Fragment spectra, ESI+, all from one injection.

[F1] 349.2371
332.193: 100; 349.235: 46 (precursor); 95.085: 42 (C7H11+); 107.085: 38 (C8H11+); 81.070: 36 (C6H9+); 109.101: 35 (C8H13+); 121.101: 35; 215.179: 34 (C16H23+); 133.101: 34; 119.085: 33 (C9H11+); 93.070: 31 (C7H9+); 257.189: 30 (C18H25O+); 145.101: 30; 173.132: 29 (C13H17+); 105.070: 27 (C8H9+); 159.117: 26 (C12H15+); 135.116: 26 (C10H15+); 331.226: 26 (C21H31O3+)
Assignment: Ion C21H33O4+, likely [M+H]+ of C21H32O4; structure open. Retention time: 9.6 min.

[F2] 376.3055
135.117: 100 (C10H15+); 191.179: 38 (C14H23+); 107.085: 37 (C8H11+); 341.213: 33; 121.101: 32; 313.218: 30; 359.224: 29; 95.085: 28 (C7H11+); 109.101: 24 (C8H13+); 281.153: 23; 299.163: 22; 327.159: 20; 83.085: 19 (C6H11+); 323.202: 17; 93.070: 16 (C7H9+); 119.085: 15 (C9H11+); 81.070: 13 (C6H9+); 149.132: 13 (C11H17+)
Assignment: Ion C20H42NO5+, likely [M+NH4]+ of C20H38O5; structure open. Retention time: 9.7 min.

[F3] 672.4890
117.091: 100 (C6H13O2+); 115.075: 98 (C6H11O2+); 175.133: 38 (C9H19O3+); 97.065: 20 (C6H9O+); 233.174: 12 (C12H25O4+); 99.080: 7 (C6H11O+); 101.096: 6 (C6H13O+); 447.345: 5; 173.117: 5 (C9H17O3+); 87.044: 3; 157.122: 3; 291.216: 3; 672.488: 3 (precursor); 87.080: 2; 81.070: 2; 159.138: 2; 75.044: 2; 231.158: 2
Assignment: Ion C33H70NO12+, likely [M+NH4]+ of C33H66O12; structure open. Retention time: 9.7 min.
Chance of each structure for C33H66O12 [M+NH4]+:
- CC(O)COC(C)COC(C)COC(C)COC(C)COC(C)COC(C)COC(C)COC(C)COC(C)COCC1CO1 (in silico): 13%
- something else: 87%

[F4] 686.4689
131.070: 100 (C6H11O3+); 115.075: 17 (C6H11O2+); 103.075: 13 (C5H11O2+); 117.091: 10 (C6H13O2+); 189.112: 5 (C9H17O4+); 97.065: 4 (C6H9O+); 175.133: 4 (C9H19O3+); 447.346: 3; 102.091: 2; 85.064: 2; 95.085: 2; 247.153: 2; 109.101: 1; 99.080: 1; 81.070: 1; 121.101: 1; 280.264: 1; 93.070: 1
Assignment: Tentative composition C33H68NO13+. Retention time: 9.7 min.

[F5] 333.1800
81.033: 100 (C5H5O+); 95.049: 71 (C6H7O+); 297.184: 54; 269.189: 51; 315.195: 46; 165.054: 45 (C9H9O3+ (*C(=O)c1c(OC)cccc1OC)); 135.080: 41 (C9H11O+); 125.059: 41 (C7H9O2+); 149.096: 39 (C10H13O+); 93.070: 37 (C7H9+); 95.085: 35 (C7H11+); 133.101: 32; 145.101: 30; 81.070: 29 (C6H9+); 105.070: 28 (C8H9+); 107.085: 27 (C8H11+); 119.085: 27 (C9H11+); 175.148: 25 (C13H19+)
Assignment: [M+H]+ of C18H24N2O4, probably Isoxaben, CCC(C)(CC)c1cc(NC(=O)c2c(OC)cccc2OC)on1. Another ion of the same compound would help confirm this. Retention time: 9.8 min.

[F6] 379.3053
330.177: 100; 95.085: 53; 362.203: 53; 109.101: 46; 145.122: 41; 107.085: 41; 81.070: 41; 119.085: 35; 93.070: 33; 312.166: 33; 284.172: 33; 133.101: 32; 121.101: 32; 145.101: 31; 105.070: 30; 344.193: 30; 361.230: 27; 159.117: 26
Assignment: Low-mass fragments fit 159.117 C12H15+, 145.122 C8H17O2+, 119.085 C9H11+, 109.101 C8H13+, 107.085 C8H11+, 105.070 C8H9+, 95.085 C7H11+, 93.070 C7H9+, 81.070 C6H9+. No confident formula. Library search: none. Retention time: 9.8 min.

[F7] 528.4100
87.080: 100 (C5H11O+); 145.122: 68 (C8H17O2+); 430.227: 27; 95.085: 20 (C7H11+); 89.060: 18 (C4H9O2+); 121.101: 17; 81.070: 17 (C6H9+); 109.101: 16 (C8H13+); 107.085: 16 (C8H11+); 117.091: 15 (C6H13O2+); 93.070: 15 (C7H9+); 119.085: 15 (C9H11+); 145.102: 14; 133.101: 14; 203.164: 13 (C11H23O3+); 103.075: 13 (C5H11O2+); 105.070: 13 (C8H9+); 101.096: 13 (C6H13O+)
Assignment: Tentatively CCOCC(C)OCC(C)OCC(C)OCC(C)OCC(C)OCC(C)OCC(C)OCC(C)O or a related isomer (C26H54O9, [M+NH4]+). Class: Organooxygen compounds. Retention time: 9.8 min.
Chance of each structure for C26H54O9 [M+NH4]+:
- CCOCC(C)OCC(C)OCC(C)OCC(C)OCC(C)OCC(C)OCC(C)OCC(C)O: 34%
- CCOC(C)COC(C)COC(C)COC(C)COC(C)COC(C)COC(C)COC(C)CO: 11%
- CCC(C)C(O)OCCCOCCCOCCCOCCCOCCCOCCCOCCCO: 4%
- something else: 51%

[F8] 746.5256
131.070: 100 (C6H11O3+); 117.091: 15 (C6H13O2+); 103.075: 13 (C5H11O2+); 175.133: 6 (C9H19O3+); 189.112: 6 (C9H17O4+); 115.075: 3; 447.346: 2; 247.153: 2; 233.174: 2; 101.096: 1; 99.080: 1
Assignment: Ion C36H76NO14+, likely [M+NH4]+ of C36H72O14; structure open. Retention time: 9.8 min.
Chance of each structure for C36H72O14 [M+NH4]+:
- CC(O)COC(C)COC(C)COC(C)COC(C)COC(C)COC(C)COC(C)COC(C)COC(C)COC(C)COC(C)C(=O)O (in silico): 10%
- CC(O)COC(C)COC(C)COC(C)COC(C)COC(C)COC(C)COC(C)COC(C)COC(C)COC(C)COCCC(=O)O: 5%
- something else: 85%

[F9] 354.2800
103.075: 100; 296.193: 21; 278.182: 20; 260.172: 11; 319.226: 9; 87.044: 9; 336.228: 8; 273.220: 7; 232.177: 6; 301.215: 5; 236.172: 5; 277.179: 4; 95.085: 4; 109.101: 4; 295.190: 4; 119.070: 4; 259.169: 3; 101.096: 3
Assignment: Low-mass fragments fit 103.075 C5H11O2+, 87.044 C4H7O2+. No confident formula. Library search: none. Retention time: 9.8 min.

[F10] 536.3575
104.107: 100 (C5H14NO+); 536.357: 73 (precursor); 132.102: 23 (C6H14NO2+); 178.107: 6 (C7H16NO4+); 86.096: 4 (C5H12N+); 95.085: 1
Assignment: Ion formula C30H50NO7+; adduct and structure open. A better scan would help confirm this. Retention time: 9.8 min.

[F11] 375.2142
375.212: 100 (precursor); 95.085: 23 (C7H11+); 109.101: 22 (C8H13+); 331.223: 19 (C19H32NaO3+); 313.214: 18 (C19H30NaO2+); 81.070: 17 (C6H9+); 121.101: 16; 107.085: 16 (C8H11+); 340.200: 15; 119.085: 15 (C9H11+); 358.210: 15 (C20H31NaO4+•); 145.101: 15; 357.242: 14; 357.202: 13 (C20H30NaO4+); 133.101: 13; 93.070: 13 (C7H9+); 105.070: 12 (C8H9+); 135.117: 12 (C10H15+)
Assignment: Tentative composition C20H32NaO5+. Retention time: 9.8 min.

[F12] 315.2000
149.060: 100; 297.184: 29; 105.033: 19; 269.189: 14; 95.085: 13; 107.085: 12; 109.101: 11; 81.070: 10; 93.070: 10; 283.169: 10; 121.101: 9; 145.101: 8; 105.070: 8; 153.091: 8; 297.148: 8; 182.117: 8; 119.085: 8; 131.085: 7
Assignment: Probably not a sample metabolite as such: calcium adduct ion, CaC16H34NCl+. Retention time: 9.9 min.

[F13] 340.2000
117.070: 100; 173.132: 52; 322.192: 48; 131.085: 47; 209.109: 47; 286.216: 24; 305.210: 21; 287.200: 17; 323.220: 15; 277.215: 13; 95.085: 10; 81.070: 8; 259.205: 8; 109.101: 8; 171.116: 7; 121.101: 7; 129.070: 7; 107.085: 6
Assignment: Low-mass fragments fit 173.132 C13H17+, 171.116 C13H15+, 131.085 C10H11+, 129.070 C10H9+, 117.070 C9H9+, 109.101 C8H13+, 107.085 C8H11+, 95.085 C7H11+, 81.070 C6H9+. No confident formula. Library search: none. Retention time: 9.9 min.

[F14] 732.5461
117.091: 100 (C6H13O2+); 175.133: 43 (C9H19O3+); 115.075: 31 (C6H11O2+); 233.174: 20 (C12H25O4+); 99.080: 11 (C6H11O+); 101.096: 9 (C6H13O+); 97.065: 5 (C6H9O+); 157.122: 5 (C9H17O2+); 447.347: 5; 291.215: 5 (C15H31O5+); 87.044: 4 (C4H7O2+); 81.070: 3; 184.073: 3; 159.138: 3; 85.065: 2; 448.351: 2; 155.106: 2; 349.259: 2
Assignment: [M+NH4]+ of C36H74O13; best candidate, uncertain: PPG (12), CC(O)COC(C)COC(C)COC(C)COC(C)COC(C)COC(C)COC(C)COC(C)COC(C)COC(C)COC(C)CO. Class: Organooxygen compounds. Retention time: 9.9 min.
Chance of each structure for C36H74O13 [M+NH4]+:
- PPG (12), CC(O)COC(C)COC(C)COC(C)COC(C)COC(C)COC(C)COC(C)COC(C)COC(C)COC(C)COC(C)CO: 68%
- OCCCOCCCOCCCOCCCOCCCOCCCOCCCOCCCOCCCOCCCOCCCOCCCO: 5%
- something else: 27%

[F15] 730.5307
115.075: 100 (C6H11O2+); 117.091: 73 (C6H13O2+); 175.133: 28 (C9H19O3+); 97.065: 23 (C6H9O+); 233.174: 10 (C12H25O4+); 99.080: 6 (C6H11O+); 101.096: 5 (C6H13O+); 447.346: 5; 173.117: 4; 87.044: 4; 87.080: 3; 157.122: 2; 291.217: 2; 81.070: 2; 75.044: 2; 159.138: 2; 79.054: 2; 184.074: 2
Assignment: Ion C36H76NO13+, likely [M+NH4]+ of C36H72O13; structure open. Retention time: 10.0 min.
Chance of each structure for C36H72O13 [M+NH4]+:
- CC(O)COC(C)COC(C)COC(C)COC(C)COC(C)COC(C)COC(C)COC(C)COC(C)COC(C)COCC1CO1 (in silico): 11%
- something else: 89%
